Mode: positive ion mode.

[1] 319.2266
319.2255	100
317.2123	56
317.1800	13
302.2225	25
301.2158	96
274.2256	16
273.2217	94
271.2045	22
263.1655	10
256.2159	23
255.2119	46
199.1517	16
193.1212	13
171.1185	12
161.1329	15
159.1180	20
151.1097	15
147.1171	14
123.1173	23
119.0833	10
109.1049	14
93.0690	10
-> The ion is C20H31O3+. This scan alone may not settle the call. Confidence 0.97. tR 4.6 min.
Peaks: 93.0690: C7H9+; 123.1173: C9H15+; 147.1171: C11H15+; 161.1329: C12H17+; 193.1212: C12H17O2+; 271.2045: C19H27O+ loss of CH4O2; 273.2217: C19H29O+ loss of CH2O2; 301.2158: C20H29O2+ loss of H2O; 302.2225: C20H30O2+•; 319.2255: C20H31O3+ precursor

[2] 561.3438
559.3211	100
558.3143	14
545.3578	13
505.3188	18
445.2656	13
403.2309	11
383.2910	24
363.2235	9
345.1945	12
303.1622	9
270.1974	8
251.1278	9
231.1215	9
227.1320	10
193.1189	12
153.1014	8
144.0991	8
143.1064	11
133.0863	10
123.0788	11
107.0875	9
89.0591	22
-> Small ions: 143.1064 C8H15O2+, 133.0863 C6H13O3+, 89.0591 C4H9O2+. Possible markers: 89.0591 (polyethylene glycol unit). No confident formula. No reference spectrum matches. tR 4.8 min.

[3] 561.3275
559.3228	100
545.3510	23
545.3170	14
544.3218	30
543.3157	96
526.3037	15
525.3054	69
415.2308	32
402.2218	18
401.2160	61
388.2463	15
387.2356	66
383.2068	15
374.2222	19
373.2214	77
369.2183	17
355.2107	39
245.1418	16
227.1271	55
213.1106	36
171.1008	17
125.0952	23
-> The ion is C28H49O11+. Confidence 0.93. tR 4.8 min.
Peaks: 125.0952: C8H13O+; 171.1008: C9H15O3+; 227.1271: C12H19O4+; 355.2107: C19H31O6+; 373.2214: C19H33O7+; 383.2068: C20H31O7+; 387.2356: C20H35O7+; 401.2160: C20H33O8+; 415.2308: C21H35O8+; 525.3054: C28H45O9+ loss of 2 H2O; 543.3157: C28H47O10+ loss of H2O

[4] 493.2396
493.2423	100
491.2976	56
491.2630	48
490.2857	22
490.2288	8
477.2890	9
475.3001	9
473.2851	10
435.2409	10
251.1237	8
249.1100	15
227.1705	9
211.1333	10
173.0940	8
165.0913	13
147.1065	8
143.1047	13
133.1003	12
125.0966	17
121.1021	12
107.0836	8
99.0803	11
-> Tentative composition C24H38NaO9+. This ion alone may not settle the call. tR 4.5 min.

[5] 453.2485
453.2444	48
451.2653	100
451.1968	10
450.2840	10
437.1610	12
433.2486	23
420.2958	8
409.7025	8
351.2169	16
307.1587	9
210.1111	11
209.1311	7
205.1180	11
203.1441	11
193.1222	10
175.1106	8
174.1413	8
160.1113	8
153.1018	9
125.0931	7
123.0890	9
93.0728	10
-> Tentative composition C24H37O8+. This ion alone may not settle the call. Some main peaks are unassigned, so the spectrum may be mixed. tR 4.6 min.

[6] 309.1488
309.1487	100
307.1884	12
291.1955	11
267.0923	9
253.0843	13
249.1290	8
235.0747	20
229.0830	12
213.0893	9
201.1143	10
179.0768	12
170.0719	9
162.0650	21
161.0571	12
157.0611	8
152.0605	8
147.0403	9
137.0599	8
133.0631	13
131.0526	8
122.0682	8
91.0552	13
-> Tentative composition C20H21O3+. tR 4.6 min.

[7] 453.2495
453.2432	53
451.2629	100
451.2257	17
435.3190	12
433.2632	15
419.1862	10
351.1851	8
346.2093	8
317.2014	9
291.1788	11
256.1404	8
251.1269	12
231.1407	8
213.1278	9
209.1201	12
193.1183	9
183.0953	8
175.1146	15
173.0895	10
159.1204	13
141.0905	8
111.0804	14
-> Small ions: 111.0804 C7H11O+. No confident formula. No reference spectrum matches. tR 4.5 min.

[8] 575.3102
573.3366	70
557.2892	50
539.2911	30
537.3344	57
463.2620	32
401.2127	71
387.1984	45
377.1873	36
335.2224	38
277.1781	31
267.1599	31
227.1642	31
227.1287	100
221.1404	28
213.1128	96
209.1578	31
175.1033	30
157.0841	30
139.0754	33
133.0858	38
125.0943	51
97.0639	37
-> Small ions: 139.0754 C8H11O2+, 133.0858 C6H13O3+. Possible markers: 133.0858 (polyethylene glycol unit). No confident formula. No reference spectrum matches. tR 4.7 min.

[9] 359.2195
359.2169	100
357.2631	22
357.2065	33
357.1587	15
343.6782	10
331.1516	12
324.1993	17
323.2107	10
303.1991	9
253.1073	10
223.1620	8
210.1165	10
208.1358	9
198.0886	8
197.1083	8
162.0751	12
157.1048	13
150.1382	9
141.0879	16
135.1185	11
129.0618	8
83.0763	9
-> Tentative composition C20H32NaO4+. tR 4.6 min.

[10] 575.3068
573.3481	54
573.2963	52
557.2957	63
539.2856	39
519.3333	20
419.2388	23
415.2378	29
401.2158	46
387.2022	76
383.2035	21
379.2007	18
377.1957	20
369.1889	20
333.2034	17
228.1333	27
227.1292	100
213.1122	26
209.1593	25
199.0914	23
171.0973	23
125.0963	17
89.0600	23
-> Tentative composition C28H47O12+. This scan alone may not settle the call. tR 4.7 min.

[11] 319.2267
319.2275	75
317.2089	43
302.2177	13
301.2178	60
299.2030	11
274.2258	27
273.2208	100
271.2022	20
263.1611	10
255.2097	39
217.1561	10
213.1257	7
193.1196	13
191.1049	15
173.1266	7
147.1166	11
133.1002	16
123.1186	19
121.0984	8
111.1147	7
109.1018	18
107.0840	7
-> The ion is C20H31O3+. This scan alone may not settle the call. tR 4.6 min.

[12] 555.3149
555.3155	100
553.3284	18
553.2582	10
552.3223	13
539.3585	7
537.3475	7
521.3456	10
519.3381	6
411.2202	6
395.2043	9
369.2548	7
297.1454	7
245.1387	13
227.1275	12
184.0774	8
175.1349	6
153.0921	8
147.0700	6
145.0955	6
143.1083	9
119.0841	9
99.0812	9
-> Tentative composition C27H48NaO10+. This ion alone may not settle the call. tR 4.7 min.

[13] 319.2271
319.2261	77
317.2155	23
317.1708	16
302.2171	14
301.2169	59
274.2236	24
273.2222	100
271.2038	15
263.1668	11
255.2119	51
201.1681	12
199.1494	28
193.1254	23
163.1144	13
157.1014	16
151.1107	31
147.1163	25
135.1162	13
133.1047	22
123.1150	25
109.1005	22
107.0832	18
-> The ion is C20H31O3+. This scan alone may not settle the call. tR 4.6 min.

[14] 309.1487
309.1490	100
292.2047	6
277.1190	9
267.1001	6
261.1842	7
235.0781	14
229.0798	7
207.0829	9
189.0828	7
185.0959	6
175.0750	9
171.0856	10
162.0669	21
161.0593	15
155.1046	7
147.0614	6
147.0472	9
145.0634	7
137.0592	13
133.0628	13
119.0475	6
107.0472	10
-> Tentative composition C20H21O3+. tR 4.6 min.

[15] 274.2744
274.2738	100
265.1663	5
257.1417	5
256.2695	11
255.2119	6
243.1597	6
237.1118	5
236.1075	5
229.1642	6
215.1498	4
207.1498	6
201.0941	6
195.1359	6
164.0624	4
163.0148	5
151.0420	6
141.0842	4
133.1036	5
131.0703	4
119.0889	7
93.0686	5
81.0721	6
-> The ion is C16H36NO2+. This scan alone may not settle the call. tR 4.6 min.

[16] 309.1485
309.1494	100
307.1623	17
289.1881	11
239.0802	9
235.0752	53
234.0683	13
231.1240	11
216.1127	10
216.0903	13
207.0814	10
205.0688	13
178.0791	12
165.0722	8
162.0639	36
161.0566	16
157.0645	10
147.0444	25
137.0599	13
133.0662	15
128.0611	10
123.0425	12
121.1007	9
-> Tentative composition C20H21O3+. tR 4.6 min.

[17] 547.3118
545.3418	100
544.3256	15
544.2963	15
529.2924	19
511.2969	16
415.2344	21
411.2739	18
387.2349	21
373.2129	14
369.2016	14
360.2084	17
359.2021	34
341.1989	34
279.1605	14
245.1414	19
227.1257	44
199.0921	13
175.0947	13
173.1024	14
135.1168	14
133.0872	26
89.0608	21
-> Small ions: 173.1024 C6H13N4O2+, 135.1168 C10H15+. No confident formula. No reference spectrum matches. tR 4.6 min.

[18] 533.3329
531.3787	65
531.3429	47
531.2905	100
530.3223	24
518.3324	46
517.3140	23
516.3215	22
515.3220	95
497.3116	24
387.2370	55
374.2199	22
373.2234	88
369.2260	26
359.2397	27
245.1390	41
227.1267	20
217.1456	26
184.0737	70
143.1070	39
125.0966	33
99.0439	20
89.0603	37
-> Losses from the precursor: H2O to 515.3220, 2 H2O to 497.3116. Small ions: 143.1070 C8H15O2+, 125.0966 C8H13O+, 99.0439 C5H7O2+. No confident formula. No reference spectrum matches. tR 4.7 min.

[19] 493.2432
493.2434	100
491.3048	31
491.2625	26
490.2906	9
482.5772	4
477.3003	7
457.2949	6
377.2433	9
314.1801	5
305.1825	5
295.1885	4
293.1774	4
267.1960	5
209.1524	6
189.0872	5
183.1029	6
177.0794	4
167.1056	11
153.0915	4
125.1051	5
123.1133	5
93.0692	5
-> Small ions: 153.0915 C9H13O2+, 93.0692 C7H9+. No confident formula. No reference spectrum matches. tR 4.6 min.

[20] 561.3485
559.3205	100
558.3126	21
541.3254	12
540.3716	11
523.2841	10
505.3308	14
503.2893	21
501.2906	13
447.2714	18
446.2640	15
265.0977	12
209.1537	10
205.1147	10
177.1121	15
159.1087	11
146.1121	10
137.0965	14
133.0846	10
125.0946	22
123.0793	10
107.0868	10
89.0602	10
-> Small ions: 137.0965 C9H13O+, 89.0602 C4H9O2+. No confident formula. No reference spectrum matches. tR 4.7 min.

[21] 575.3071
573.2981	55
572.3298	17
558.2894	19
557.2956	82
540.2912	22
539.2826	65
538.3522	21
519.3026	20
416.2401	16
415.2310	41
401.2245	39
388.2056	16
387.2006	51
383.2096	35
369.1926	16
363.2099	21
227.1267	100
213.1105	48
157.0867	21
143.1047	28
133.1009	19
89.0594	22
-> Tentative composition C28H47O12+. This scan alone may not settle the call. tR 4.7 min.

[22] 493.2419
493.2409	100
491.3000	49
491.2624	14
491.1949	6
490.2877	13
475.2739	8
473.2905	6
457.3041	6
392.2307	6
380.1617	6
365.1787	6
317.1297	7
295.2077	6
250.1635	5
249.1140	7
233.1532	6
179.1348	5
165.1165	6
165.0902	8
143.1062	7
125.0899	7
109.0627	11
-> Tentative composition C24H38NaO9+. This ion alone may not settle the call. tR 4.6 min.
